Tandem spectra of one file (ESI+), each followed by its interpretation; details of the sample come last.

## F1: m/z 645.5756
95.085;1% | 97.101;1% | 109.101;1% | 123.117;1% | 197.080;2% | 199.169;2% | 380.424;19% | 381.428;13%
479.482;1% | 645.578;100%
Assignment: Best ion formula, uncertain: C40H78NaO4+. This ion alone may not settle the call. It comes off at 69.6 min.

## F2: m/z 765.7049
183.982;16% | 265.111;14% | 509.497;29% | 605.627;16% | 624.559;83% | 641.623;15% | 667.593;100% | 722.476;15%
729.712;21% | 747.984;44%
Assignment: Best ion formula, uncertain: C47H93N2O5+. This ion alone may not settle the call. It comes off at 66.3 min.

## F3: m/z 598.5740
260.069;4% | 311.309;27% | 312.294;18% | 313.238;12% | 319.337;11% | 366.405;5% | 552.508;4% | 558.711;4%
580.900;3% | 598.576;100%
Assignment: Best ion formula, uncertain: C37H76NO4+. It comes off at 66.6 min.

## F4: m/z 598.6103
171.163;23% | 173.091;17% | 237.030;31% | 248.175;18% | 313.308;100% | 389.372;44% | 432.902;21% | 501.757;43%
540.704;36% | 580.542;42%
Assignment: Best ion formula, uncertain: C38H80NO3+. It comes off at 69.0 min.

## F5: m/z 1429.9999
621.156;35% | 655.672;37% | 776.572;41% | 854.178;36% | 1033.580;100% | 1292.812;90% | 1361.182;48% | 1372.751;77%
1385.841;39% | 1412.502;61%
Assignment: Best ion formula, uncertain: C79H147O17P2+. This ion alone may not settle the call. Much of the strong signal is not assigned to this ion. It comes off at 66.7 min.

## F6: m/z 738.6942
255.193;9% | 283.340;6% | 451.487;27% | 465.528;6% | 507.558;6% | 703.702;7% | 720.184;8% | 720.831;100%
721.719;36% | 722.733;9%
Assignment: Best ion formula, uncertain: C46H92NO5+. Much of the strong signal is not assigned to this ion. It comes off at 69.2 min.

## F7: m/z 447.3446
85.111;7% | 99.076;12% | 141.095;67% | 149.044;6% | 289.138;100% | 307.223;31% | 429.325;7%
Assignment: Best ion formula, uncertain: C28H47O4+. A better scan would help confirm this. Much of the strong signal is not assigned to this ion. It comes off at 67.4 min.

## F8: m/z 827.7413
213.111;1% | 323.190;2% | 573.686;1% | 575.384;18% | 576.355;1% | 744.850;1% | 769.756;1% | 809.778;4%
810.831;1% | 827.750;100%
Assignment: Best ion formula, uncertain: C52H100NaO5+. This ion alone may not settle the call. It comes off at 70.3 min.

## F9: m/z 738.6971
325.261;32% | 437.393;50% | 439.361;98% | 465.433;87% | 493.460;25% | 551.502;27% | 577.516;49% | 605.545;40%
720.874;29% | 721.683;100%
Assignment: Best ion formula, uncertain: C46H92NO5+. A better scan would help confirm this. Much of the strong signal is not assigned to this ion. It comes off at 67.8 min.

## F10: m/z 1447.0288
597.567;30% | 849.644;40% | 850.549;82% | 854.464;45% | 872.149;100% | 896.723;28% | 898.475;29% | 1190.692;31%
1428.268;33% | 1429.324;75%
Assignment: Best ion formula, uncertain: C79H150NO17P2+. Much of the strong signal is not assigned to this ion. It comes off at 67.8 min.

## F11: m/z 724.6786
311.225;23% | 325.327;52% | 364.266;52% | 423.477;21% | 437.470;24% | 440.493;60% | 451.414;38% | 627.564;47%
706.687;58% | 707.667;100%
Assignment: Best ion formula, uncertain: C45H90NO5+. It comes off at 67.3 min.

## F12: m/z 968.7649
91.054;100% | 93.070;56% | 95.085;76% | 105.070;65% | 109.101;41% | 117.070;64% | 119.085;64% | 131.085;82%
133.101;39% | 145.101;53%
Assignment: Best ion formula, uncertain: C63H102NO6+. It comes off at 69.0 min.
Peak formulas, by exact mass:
  91.054: C7H7+
  93.070: C7H9+
  95.085: C7H11+
  105.070: C8H9+
  109.101: C8H13+
  117.070: C9H9+
  119.085: C9H11+
  131.085: C10H11+
  133.101: C10H13+
  145.101: C11H13+

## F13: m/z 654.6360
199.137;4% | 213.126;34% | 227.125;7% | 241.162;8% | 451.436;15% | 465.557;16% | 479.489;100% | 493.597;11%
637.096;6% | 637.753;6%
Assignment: Best ion formula, uncertain: C41H84NO4+. A better scan would help confirm this. It comes off at 70.1 min.

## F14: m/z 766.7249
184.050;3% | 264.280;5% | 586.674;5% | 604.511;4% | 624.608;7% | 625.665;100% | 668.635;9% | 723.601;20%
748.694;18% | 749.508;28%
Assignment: Best ion formula, uncertain: C48H96NO5+. Confidence 0.53. It comes off at 70.1 min.
Peak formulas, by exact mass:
  625.665: C45H85+
  668.635: C45H82NO2+ loss of C3H14O3
Chance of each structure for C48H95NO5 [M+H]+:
  14% CCCCCCCCC(CCCCCC)C(=O)OCCCCCCN(CCCCO)CCCCCCOC(=O)C(CCCCCC)CCCCCCCC
  86% not listed

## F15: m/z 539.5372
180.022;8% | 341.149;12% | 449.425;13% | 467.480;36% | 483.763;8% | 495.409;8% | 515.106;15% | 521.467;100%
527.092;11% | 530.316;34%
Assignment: The ion is C35H71O3+. This ion alone may not settle the call. It comes off at 66.8 min.

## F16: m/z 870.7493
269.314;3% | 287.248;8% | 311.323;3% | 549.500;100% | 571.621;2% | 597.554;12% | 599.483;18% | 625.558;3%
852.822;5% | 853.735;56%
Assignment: Best ion formula, uncertain: C55H100NO6+. It comes off at 69.9 min.
Peak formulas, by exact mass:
  549.500: C39H65O+

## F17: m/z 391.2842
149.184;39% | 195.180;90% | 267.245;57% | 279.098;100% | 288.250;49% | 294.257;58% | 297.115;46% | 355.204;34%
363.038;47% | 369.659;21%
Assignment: Best ion formula, uncertain: C24H39O4+. A better scan would help confirm this. Much of the strong signal is not assigned to this ion. It comes off at 65.8 min.

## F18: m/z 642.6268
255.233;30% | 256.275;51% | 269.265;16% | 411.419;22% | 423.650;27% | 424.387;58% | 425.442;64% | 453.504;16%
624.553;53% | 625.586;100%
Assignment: Best ion formula, uncertain: C40H82NO4+. What was isolated is the M+2 isotope of that ion. It comes off at 69.3 min.

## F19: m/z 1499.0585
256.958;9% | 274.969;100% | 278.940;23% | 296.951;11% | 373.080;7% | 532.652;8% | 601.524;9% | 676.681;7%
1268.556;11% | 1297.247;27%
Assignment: Best ion formula, uncertain: C83H154NO17P2+. Confidence 0.71. It comes off at 68.8 min.
Peak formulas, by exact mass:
  373.080: C12H23O9P2+

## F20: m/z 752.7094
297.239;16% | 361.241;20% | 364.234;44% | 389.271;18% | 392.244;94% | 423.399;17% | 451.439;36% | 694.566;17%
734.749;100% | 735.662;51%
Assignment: Best ion formula, uncertain: C47H94NO5+. A better scan would help confirm this. Much of the strong signal is not assigned to this ion. It comes off at 69.7 min.

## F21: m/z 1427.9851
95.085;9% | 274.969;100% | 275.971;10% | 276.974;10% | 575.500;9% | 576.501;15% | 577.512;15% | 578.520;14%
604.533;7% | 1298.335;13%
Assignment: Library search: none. Formula: undetermined. Low-mass fragments fit 95.085 C7H11+. It comes off at 66.6 min.

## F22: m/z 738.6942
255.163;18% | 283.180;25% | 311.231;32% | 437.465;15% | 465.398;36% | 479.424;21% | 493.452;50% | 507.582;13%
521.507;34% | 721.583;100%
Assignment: The ion is C46H92NO5+. A better scan would help confirm this. Much of the strong signal is not assigned to this ion. It comes off at 66.7 min.

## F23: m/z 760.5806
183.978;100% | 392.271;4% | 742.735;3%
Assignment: Probably PC 34:1, C42H82NO8P, as [M+H]+. Confidence 0.81. It comes off at 66.6 min.

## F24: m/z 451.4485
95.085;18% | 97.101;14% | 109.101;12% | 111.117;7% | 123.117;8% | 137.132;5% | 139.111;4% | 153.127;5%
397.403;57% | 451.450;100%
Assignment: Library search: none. Ranked ion formulas (unconfirmed): C30H59O2+ (score 0.90, explains 100%). Under C30H59O2+: fragment formulas: 397.403 C26H53O2+, 153.127 C10H17O+, 139.111 C9H15O+, 137.132 C10H17+, 123.117 C9H15+, 111.117 C8H15+, 109.101 C8H13+, 97.101 C7H13+, 95.085 C7H11+. It comes off at 68.9 min.

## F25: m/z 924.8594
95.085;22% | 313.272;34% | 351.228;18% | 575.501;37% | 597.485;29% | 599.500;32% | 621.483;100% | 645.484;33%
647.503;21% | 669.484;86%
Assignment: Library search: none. Formula: undetermined. Low-mass fragments fit 95.085 C7H11+. It comes off at 69.7 min.

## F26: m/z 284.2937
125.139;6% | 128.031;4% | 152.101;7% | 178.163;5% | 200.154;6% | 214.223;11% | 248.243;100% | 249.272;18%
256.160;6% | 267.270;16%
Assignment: The ion is C18H38NO+. It comes off at 67.2 min.

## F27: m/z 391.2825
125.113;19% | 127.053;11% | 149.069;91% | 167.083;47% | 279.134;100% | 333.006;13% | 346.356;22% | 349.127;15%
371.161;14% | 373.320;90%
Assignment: Best ion formula, uncertain: C24H39O4+. A better scan would help confirm this. Much of the strong signal is not assigned to this ion. It comes off at 69.0 min.

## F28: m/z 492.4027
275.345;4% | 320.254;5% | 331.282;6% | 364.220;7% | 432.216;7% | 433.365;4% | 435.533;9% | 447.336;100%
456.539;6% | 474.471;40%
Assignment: Best ion formula, uncertain: C30H54NO4+. A better scan would help confirm this. It comes off at 67.1 min.

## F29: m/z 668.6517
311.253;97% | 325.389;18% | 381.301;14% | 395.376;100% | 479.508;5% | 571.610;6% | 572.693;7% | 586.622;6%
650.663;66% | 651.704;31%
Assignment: Best ion formula, uncertain: C42H86NO4+. It comes off at 69.6 min.

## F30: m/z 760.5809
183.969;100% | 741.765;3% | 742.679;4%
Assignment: The ion is C42H83NO8P+. A better scan would help confirm this. Much of the strong signal is not assigned to this ion. It comes off at 69.8 min.

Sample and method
Source: Mus musculus
Instrument: LTQ Orbitrap Velos
Strain: C57BL/6J
Time: 1 days
Extract: MPLEx chloroform/methanol, lipid phase
Method: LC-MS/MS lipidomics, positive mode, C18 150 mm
Material: brain cortex
Treatment: wild-type West Nile virus
Data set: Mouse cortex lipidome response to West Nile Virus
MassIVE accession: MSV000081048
